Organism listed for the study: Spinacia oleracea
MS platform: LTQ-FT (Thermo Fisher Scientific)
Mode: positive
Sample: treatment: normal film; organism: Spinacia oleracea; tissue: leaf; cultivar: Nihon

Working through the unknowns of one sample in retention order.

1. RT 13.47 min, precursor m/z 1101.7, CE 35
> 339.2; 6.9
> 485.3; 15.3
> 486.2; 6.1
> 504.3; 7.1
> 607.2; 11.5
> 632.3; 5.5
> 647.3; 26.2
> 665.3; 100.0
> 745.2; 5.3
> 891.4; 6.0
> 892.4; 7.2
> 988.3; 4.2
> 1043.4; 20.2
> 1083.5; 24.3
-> [M+H]+ of C60H92N8O11; a weak lead is Aureobasidin A, CCC(C)C1NC(=O)C2CCCN2C(=O)C(Cc2ccccc2)N(C)C(=O)C(Cc2ccccc2)NC(=O)C(C(C)C)N(C)C(=O)C(C(C)CC)OC(=O)C(C(C)(C)O)N(C)C(=O)C(CC(C)C)NC(=O)C(C(C)C)N(C)C1=O or something close to it. This scan alone may not settle the call. Estimated probability 0.52.
Structure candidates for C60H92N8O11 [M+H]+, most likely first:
  Aureobasidin A, CCC(C)C1NC(=O)C2CCCN2C(=O)C(Cc2ccccc2)N(C)C(=O)C(Cc2ccccc2)NC(=O)C(C(C)C)N(C)C(=O)C(C(C)CC)OC(=O)C(C(C)(C)O)N(C)C(=O)C(CC(C)C)NC(=O)C(C(C)C)N(C)C1=O, p=0.52
  something else, p=0.48

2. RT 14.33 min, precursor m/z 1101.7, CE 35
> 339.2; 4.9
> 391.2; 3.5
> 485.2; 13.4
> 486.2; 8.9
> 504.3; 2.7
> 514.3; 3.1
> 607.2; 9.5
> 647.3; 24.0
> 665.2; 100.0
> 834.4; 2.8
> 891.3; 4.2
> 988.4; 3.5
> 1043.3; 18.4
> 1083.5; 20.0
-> [M+H]+ of C60H92N8O11; a weak lead is Aureobasidin A, CCC(C)C1NC(=O)C2CCCN2C(=O)C(Cc2ccccc2)N(C)C(=O)C(Cc2ccccc2)NC(=O)C(C(C)C)N(C)C(=O)C(C(C)CC)OC(=O)C(C(C)(C)O)N(C)C(=O)C(CC(C)C)NC(=O)C(C(C)C)N(C)C1=O or something close to it. This scan alone may not settle the call. Estimated probability 0.52.
Structure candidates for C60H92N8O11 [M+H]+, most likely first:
  Aureobasidin A, CCC(C)C1NC(=O)C2CCCN2C(=O)C(Cc2ccccc2)N(C)C(=O)C(Cc2ccccc2)NC(=O)C(C(C)C)N(C)C(=O)C(C(C)CC)OC(=O)C(C(C)(C)O)N(C)C(=O)C(CC(C)C)NC(=O)C(C(C)C)N(C)C1=O, p=0.52
  CCC(C)C1OC(=O)C(C(C)(C)O)N(C)C(=O)C(CC(C)C)NC(=O)C(C(C)C)N(C)C(=O)C(CC(C)C)NC(=O)C2CCCN2C(=O)C(Cc2ccccc2)N(C)C(=O)C(Cc2ccccc2)NC(=O)C(C(C)C)N(C)C1=O, p=0.07
  CCC(C)C1NC(=O)C2CCCN2C(=O)C(Cc2ccccc2)N(C)C(=O)C(Cc2ccccc2)NC(=O)C(C(C)C)N(C)C(=O)C(C(C)CC)OC(=O)C(C(O)CC)N(C)C(=O)C(CC(C)C)NC(=O)C(C(C)C)N(C)C1=O, p=0.03
  something else, p=0.38

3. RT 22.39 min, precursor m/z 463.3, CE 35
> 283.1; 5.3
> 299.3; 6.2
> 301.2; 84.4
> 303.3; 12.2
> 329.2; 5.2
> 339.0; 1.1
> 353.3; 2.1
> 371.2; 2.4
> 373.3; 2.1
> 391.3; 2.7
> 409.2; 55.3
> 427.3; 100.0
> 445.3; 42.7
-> Best ion formula, uncertain: C27H43O6+. This spectrum alone may not be enough to confirm it.

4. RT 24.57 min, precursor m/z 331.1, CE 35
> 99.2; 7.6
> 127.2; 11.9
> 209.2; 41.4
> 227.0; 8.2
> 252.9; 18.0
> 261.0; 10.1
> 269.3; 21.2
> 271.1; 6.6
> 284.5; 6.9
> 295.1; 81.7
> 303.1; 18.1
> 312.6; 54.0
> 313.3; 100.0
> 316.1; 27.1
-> Best ion formula, uncertain: C15H23O8+. This spectrum alone may not be enough to confirm it.

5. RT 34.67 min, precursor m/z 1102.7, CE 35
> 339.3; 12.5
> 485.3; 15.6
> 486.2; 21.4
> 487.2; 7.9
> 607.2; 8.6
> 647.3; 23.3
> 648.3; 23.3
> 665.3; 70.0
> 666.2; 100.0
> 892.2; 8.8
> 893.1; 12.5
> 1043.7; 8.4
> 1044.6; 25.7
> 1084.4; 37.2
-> Best ion formula, uncertain: C56H100N3O18+. This spectrum alone may not be enough to confirm it. Estimated probability 0.56.

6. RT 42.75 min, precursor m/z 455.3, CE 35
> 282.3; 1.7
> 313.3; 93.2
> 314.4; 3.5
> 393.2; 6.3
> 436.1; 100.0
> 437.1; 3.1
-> Best ion formula, uncertain: C21H45NO7P+. What was isolated is the M+1 isotope of that ion.

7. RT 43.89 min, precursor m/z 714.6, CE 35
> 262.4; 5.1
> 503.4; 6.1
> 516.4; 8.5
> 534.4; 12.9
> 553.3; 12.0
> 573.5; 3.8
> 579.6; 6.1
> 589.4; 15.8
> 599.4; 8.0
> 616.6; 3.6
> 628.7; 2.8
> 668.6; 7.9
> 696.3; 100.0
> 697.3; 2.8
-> Best ion formula, uncertain: C40H76NO9+. This spectrum alone may not be enough to confirm it.

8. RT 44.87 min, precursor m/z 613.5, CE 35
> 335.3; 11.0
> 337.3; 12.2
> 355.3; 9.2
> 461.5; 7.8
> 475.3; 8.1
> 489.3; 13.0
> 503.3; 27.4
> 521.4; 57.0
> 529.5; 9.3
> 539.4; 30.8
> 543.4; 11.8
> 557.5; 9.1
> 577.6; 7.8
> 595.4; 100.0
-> Best ion formula, uncertain: C39H65O5+. This spectrum alone may not be enough to confirm it.
